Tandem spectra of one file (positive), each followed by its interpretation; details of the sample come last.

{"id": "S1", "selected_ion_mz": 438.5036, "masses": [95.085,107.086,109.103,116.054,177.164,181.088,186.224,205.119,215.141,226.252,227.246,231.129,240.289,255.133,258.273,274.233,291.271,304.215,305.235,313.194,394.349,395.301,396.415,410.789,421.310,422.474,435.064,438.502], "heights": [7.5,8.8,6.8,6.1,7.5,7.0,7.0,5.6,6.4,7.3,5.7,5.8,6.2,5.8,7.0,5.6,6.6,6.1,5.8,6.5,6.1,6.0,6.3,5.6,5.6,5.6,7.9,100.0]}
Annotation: Tentative composition C30H64N+. It comes off at 11.4 min.

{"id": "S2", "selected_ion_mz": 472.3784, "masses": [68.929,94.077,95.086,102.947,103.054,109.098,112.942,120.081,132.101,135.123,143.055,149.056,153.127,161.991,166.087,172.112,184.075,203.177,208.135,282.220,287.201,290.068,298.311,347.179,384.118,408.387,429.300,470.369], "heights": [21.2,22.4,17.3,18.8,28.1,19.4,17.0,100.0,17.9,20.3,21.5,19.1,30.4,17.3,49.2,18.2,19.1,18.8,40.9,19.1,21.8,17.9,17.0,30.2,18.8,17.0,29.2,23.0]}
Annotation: Tentative composition C30H50NO3+. It comes off at 10.1 min.

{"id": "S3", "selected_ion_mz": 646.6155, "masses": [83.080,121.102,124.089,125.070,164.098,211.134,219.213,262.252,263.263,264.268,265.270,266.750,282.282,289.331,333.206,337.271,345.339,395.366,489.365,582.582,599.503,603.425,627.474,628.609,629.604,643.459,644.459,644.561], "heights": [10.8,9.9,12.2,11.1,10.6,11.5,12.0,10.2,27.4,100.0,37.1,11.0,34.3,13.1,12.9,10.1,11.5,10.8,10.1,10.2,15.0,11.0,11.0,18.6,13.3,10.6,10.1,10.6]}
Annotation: Tentative composition C42H80NO3+. A better scan would help confirm this. It comes off at 11.1 min.

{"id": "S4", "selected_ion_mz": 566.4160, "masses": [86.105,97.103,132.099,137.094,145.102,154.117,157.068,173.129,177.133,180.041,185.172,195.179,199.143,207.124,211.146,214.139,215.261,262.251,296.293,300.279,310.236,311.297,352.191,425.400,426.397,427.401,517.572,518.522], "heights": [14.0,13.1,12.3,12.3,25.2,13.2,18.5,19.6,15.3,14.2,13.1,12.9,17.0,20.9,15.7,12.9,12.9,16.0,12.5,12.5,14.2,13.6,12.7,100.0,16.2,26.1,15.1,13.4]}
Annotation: Tentative composition C29H61NO7P+. A better scan would help confirm this. It comes off at 9.9 min.

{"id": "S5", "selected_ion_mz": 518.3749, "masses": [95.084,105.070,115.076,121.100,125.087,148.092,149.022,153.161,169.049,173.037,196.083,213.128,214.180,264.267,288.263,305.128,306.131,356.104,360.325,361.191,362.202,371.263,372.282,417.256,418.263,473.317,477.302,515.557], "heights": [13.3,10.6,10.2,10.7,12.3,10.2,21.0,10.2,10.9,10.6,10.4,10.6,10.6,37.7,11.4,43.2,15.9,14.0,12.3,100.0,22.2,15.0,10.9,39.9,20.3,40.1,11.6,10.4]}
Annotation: Losses from the precursor: C2H7N to 473.317. Small ions: 115.076 C6H11O2+, 105.070 C8H9+. Formula candidates: C33H48N3O2+ (score 0.10, explains 57%). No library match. It comes off at 10.0 min.

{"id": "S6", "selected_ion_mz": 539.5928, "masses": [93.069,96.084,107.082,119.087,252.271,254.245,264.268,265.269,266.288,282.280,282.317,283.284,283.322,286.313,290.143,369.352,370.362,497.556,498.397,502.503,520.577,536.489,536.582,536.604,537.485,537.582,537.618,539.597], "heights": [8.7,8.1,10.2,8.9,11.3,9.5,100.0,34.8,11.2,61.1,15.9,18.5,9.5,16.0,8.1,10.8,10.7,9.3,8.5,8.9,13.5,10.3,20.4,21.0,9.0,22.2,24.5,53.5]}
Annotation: Small ions: 93.069 C7H9+. Formula: undetermined. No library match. It comes off at 11.6 min.

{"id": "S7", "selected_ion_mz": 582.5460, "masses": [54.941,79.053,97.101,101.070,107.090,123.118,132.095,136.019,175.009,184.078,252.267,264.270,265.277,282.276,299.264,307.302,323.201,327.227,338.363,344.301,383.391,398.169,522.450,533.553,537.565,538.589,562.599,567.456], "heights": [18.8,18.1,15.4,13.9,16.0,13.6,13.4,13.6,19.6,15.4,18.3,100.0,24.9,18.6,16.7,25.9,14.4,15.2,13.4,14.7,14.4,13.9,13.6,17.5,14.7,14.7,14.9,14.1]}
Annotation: Ion C36H72NO4+, likely [M+H]+ of C36H71NO4; structure open. It comes off at 10.7 min.

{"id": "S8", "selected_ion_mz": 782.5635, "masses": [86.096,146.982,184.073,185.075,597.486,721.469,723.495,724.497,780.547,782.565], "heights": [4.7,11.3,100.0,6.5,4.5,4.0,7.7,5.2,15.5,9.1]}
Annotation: Formula: undetermined. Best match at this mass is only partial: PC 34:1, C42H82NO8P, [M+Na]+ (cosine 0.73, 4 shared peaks). It comes off at 11.4 min.

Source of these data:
Organism listed for the study: Homo sapiens
Mass spectrometer: maXis
Material: fermented food
Food sample: FF6
Dataset: CF Sputum vs. Food
Tags: sputum
